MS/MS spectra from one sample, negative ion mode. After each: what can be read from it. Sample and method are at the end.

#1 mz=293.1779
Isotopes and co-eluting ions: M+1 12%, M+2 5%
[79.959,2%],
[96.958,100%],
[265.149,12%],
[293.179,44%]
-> Ion formula C17H25O4-; adduct and structure open. This scan alone may not settle the call. Some main peaks are unassigned, so the spectrum may be mixed. tR 0.4 min.

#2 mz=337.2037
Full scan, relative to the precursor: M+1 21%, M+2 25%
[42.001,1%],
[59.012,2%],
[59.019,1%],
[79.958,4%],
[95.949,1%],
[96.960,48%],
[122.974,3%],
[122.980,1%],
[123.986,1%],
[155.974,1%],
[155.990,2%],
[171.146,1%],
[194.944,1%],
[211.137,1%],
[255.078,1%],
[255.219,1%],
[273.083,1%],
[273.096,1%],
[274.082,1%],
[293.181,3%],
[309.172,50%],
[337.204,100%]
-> Likely 2-tetradecoxyethyl hydrogen sulfate, CCCCCCCCCCCCCCOCCOS(=O)(=O)O or a close isomer (C16H34O5S, [M-H]-). Likely class: Organic sulfuric acids and derivatives. This scan alone may not settle the call. tR 0.4 min.
Possible structures for C16H34O5S [M-H]- (probability): 0.75 2-tetradecoxyethyl hydrogen sulfate, CCCCCCCCCCCCCCOCCOS(=O)(=O)O; 0.25 none of these
Assigned peaks: 337.204 C16H33O5S- precursor; 309.172 C14H29O5S- (C2H4 lost); 293.181 C14H29O4S- (C2H4O lost); 96.960 HO4S-

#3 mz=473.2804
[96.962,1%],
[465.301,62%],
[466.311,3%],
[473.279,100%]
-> Tentative composition C28H42O4P-. This scan alone may not settle the call. tR 0.4 min.

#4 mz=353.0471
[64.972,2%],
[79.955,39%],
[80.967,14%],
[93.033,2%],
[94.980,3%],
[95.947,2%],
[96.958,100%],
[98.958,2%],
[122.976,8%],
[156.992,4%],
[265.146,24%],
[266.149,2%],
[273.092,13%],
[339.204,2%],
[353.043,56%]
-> Reads as inorganic or metal-containing ion. The spectrum may be mixed. tR 0.4 min.

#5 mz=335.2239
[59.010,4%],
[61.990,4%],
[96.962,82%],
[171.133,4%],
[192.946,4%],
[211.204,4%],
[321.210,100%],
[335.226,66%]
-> Tentative composition C17H35O4S-. This ion alone may not settle the call. tR 0.4 min.
Assigned peaks: 335.226 C17H35O4S- precursor; 321.210 C16H33O4S- (CH2 lost)

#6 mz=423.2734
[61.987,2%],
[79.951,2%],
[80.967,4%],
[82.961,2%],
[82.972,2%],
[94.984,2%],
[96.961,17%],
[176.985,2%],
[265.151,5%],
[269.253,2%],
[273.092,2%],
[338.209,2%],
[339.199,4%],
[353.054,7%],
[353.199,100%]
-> Tentative composition C22H38F3O4-. This ion alone may not settle the call. Some main peaks are unassigned, so the spectrum may be mixed. tR 0.4 min.

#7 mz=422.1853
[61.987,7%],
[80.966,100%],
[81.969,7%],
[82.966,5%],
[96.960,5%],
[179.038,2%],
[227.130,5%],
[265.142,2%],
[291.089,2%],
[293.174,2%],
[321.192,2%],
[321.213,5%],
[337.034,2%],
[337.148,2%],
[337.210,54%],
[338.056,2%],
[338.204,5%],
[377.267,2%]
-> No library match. Formula candidates: C18H32NO8S- (score 0.18, explains 66%). tR 0.4 min.

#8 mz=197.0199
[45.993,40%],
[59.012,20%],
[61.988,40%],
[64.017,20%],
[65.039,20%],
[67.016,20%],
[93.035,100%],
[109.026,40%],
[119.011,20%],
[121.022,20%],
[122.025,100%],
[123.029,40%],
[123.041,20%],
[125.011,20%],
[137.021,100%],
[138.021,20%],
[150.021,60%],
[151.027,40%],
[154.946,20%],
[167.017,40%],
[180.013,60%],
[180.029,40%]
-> Ion formula C7H5N2O5-; adduct and structure open. This scan alone may not settle the call. tR 0.4 min.

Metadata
Source: Homo sapiens
Instrument: ABI Sciex 6600 TripleTOF
Preparation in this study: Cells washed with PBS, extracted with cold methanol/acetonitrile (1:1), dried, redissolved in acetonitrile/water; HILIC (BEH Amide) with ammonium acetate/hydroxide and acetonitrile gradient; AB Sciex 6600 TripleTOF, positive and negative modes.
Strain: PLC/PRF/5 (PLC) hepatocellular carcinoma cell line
Material: Cultured cells
Genotype: wild type
Sample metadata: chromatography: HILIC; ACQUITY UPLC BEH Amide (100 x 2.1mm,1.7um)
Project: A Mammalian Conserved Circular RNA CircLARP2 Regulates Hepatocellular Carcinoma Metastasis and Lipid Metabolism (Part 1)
